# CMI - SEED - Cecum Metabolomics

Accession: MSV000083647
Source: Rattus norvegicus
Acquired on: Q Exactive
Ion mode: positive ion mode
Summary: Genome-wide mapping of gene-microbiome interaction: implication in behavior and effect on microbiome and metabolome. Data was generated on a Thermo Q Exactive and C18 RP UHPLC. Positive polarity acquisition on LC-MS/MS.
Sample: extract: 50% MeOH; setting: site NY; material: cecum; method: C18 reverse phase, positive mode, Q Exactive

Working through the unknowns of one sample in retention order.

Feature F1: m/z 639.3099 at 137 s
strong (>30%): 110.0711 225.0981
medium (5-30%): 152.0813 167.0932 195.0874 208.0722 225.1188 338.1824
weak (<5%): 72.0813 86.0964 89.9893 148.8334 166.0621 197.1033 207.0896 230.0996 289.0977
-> Peaks explained: 225.0981 C9H13N4O3+, 208.0722 C9H10N3O3+, 110.0711 C5H8N3+. Tentative composition C27H43N8O10+.

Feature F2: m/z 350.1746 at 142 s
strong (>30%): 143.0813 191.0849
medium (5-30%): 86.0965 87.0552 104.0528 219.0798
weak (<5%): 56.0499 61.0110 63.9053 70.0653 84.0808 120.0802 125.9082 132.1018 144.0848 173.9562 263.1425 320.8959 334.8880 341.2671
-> Ion C14H28N3O5S+, likely [M+H]+ of C14H27N3O5S; structure open. Class: Carboxylic acids and derivatives.
Possible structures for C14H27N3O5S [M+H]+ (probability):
Ser-Met-Leu, CSCCC(NC(=O)C(N)CO)C(=O)NC(CC(C)C)C(=O)O (20%)
Ser-Met-Ile, CCC(C)C(NC(=O)C(CCSC)NC(=O)C(N)CO)C(=O)O (10%)
something else (70%)

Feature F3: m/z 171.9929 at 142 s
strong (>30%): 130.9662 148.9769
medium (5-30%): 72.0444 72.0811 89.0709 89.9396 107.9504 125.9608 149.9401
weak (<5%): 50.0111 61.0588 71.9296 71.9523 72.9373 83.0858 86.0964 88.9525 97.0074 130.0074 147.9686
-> Reads as inorganic or metal-containing ion.

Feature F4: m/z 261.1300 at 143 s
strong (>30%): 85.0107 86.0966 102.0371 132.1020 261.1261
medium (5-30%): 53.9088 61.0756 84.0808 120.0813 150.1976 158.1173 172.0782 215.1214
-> Low-mass fragments fit 158.1173 C8H16NO2+, 61.0756 C2H9N2+.

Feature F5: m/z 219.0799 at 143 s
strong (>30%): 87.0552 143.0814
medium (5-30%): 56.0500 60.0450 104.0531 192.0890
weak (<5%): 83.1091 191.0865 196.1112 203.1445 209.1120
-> Tentative composition C16H11O+. This spectrum alone may not be enough to confirm it. Much of the strong signal is not assigned to this ion.

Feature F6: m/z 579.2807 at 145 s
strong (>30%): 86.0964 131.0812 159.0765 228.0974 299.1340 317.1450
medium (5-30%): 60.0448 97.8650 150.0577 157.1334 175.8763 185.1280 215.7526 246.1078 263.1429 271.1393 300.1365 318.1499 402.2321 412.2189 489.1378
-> Fragment formulas: 317.1450 C12H21N4O6+, 228.0974 C9H14N3O4+, 159.0765 C6H11N2O3+, 157.1334 C8H17N2O+, 131.0812 C5H11N2O2+, 86.0964 C5H12N+. Ion C23H43N6O9S+, likely [M+H]+ of C23H42N6O9S; structure open. Class: Polypeptides.

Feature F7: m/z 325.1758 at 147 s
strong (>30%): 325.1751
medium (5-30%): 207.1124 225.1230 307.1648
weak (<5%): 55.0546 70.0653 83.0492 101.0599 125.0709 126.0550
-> Neutral losses: H2O to 307.1648. Tentative composition C16H25N2O5+. A better scan would help confirm this.

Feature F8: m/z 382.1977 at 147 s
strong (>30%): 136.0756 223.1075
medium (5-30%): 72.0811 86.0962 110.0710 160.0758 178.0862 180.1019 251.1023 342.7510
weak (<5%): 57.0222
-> Assigned ions: 223.1075 C11H15N2O3+, 136.0756 C8H10NO+. Tentatively Ser-Tyr-Ile, CCC(C)C(NC(=O)C(Cc1ccc(O)cc1)NC(=O)C(N)CO)C(=O)O or a related isomer (C18H27N3O6, [M+H]+).
Possible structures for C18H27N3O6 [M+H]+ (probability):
Ser-Tyr-Leu, CC(C)CC(NC(=O)C(Cc1ccc(O)cc1)NC(=O)C(N)CO)C(=O)O (7%)
Ser-Tyr-Ile, CCC(C)C(NC(=O)C(Cc1ccc(O)cc1)NC(=O)C(N)CO)C(=O)O (7%)
Tyr-Ser-Leu, CC(C)CC(NC(=O)C(CO)NC(=O)C(N)Cc1ccc(O)cc1)C(=O)O (3%)
something else (83%)

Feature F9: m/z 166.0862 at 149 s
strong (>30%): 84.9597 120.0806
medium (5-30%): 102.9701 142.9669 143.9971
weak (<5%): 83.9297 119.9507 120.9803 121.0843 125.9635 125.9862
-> Neutral losses: CH2O2 to 120.0806. The ion is C9H12NO2+. Much of the strong signal is not assigned to this ion.

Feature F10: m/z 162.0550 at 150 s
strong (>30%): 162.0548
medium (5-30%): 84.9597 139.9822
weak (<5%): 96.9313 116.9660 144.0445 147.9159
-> Neutral losses: H2O to 144.0445. Tentative composition C9H8NO2+. A better scan would help confirm this.

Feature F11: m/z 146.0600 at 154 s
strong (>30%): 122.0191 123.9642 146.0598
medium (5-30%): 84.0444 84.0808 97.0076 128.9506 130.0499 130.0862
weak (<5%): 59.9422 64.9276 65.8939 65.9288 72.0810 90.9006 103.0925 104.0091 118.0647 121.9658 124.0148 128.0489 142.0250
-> The ion is C9H8NO+. Much of the strong signal is not assigned to this ion.

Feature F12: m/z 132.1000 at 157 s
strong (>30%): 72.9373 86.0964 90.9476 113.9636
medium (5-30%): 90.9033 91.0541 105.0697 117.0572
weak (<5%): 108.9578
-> Ion C6H14NO2+, likely [M+H]+ of C6H13NO2; structure open. Much of the strong signal is not assigned to this ion.

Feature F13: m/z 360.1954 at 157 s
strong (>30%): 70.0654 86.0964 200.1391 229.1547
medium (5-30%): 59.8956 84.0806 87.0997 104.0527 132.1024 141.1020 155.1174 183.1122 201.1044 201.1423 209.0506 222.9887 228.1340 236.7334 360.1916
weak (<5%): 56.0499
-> Fragment formulas: 200.1391 C9H18N3O2+, 86.0964 C5H12N+. Tentatively Met-Pro-Ile, CCC(C)C(NC(=O)C1CCCN1C(=O)C(N)CCSC)C(=O)O or a related isomer (C16H29N3O4S, [M+H]+).
Possible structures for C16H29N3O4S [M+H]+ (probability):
Met-Pro-Ile, CCC(C)C(NC(=O)C1CCCN1C(=O)C(N)CCSC)C(=O)O (23%)
something else (77%)

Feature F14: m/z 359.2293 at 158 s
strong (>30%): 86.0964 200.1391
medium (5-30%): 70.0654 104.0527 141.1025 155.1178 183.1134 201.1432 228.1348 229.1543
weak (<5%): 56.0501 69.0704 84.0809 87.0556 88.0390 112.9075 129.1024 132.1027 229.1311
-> Fragments: 229.1543 C11H21N2O3+, 200.1391 C9H18N3O2+, 183.1134 C9H15N2O2+, 155.1178 C8H15N2O+, 86.0964 C5H12N+, 70.0654 C4H8N+. Tentatively Asn-Leu-Ile, CCC(C)C(NC(=O)C(CC(C)C)NC(=O)C(N)CC(N)=O)C(=O)O or a related isomer (C16H30N4O5, [M+H]+). Class: Polypeptides.

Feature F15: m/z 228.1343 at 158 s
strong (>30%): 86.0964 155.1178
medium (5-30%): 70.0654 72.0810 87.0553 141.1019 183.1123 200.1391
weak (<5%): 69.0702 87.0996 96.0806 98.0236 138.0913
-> Neutral losses: CO to 200.1391, CH3NO to 183.1123. Tentative composition C10H18N3O3+. Another ion of the same compound would help confirm this.

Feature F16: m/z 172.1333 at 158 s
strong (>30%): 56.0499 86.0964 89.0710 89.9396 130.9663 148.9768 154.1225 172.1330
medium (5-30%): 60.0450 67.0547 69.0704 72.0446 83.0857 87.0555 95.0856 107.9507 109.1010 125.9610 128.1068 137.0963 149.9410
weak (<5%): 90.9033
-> Neutral losses: H2O to 154.1225, H2O + NH3 to 137.0963. The ion is C9H18NO2+.

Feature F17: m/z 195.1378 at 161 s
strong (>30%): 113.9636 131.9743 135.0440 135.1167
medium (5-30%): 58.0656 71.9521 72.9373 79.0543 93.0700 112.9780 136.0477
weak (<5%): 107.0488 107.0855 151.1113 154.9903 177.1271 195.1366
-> Neutral losses: C2H4O2 to 135.1167. Ion C12H19O2+, likely [M+H]+ of C12H18O2; structure open. Much of the strong signal is not assigned to this ion.

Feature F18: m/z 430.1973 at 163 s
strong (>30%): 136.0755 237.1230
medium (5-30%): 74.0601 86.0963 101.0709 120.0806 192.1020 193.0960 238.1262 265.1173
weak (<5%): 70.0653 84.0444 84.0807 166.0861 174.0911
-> Likely Thr-Tyr-Phe, CC(O)C(N)C(=O)NC(Cc1ccc(O)cc1)C(=O)NC(Cc1ccccc1)C(=O)O or a close isomer (C22H27N3O6, [M+H]+).
Possible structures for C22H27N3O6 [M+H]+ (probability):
Thr-Tyr-Phe, CC(O)C(N)C(=O)NC(Cc1ccc(O)cc1)C(=O)NC(Cc1ccccc1)C(=O)O (74%)
something else (26%)

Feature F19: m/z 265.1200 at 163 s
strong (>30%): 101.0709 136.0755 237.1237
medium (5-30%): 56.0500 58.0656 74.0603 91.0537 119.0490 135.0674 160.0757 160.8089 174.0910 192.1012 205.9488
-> Low-mass fragments fit 136.0755 C8H10NO+, 101.0709 C4H9N2O+, 91.0537 C7H7+, 74.0603 C3H8NO+, 58.0656 C3H8N+, 56.0500 C3H6N+. Possible markers: 136.0755 (tyrosine immonium).

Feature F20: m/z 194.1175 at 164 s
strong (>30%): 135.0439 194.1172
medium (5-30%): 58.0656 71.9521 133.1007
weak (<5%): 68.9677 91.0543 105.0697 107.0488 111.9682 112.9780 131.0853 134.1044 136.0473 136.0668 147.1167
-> Neutral losses: C3H9N to 135.0439. Tentatively (4-carboxyphenyl)methyl-trimethylazanium, C[N+](C)(C)Cc1ccc(C(=O)O)cc1 (C11H16NO2, [M]+).
Possible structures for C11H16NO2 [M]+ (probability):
(4-carboxyphenyl)methyl-trimethylazanium, C[N+](C)(C)Cc1ccc(C(=O)O)cc1 (55%)
(3-carboxyphenyl)methyl-trimethylazanium, C[N+](C)(C)Cc1cccc(C(=O)O)c1 (6%)
something else (39%)

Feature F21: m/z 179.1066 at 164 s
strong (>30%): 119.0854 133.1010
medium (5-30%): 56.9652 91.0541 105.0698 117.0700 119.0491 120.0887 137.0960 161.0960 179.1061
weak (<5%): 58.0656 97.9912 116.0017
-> Neutral losses: H2O to 161.0960, C2H2O to 137.0960, CH2O2 to 133.1010, C2H4O2 to 119.0854. Ion C11H15O2+, likely [M+H]+ of C11H14O2; structure open.

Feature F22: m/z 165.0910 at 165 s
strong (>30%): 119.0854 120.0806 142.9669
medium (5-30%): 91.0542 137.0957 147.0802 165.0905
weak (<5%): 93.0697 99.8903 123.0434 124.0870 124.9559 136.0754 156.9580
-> Neutral losses: CO to 137.0957, CH2O2 to 119.0854. Low-mass fragments fit 137.0957 C9H13O+, 120.0806 C8H10N+, 119.0854 C9H11+, 91.0542 C7H7+. Possible markers: 120.0806 (phenylalanine immonium), 91.0542 (benzyl or tropylium).
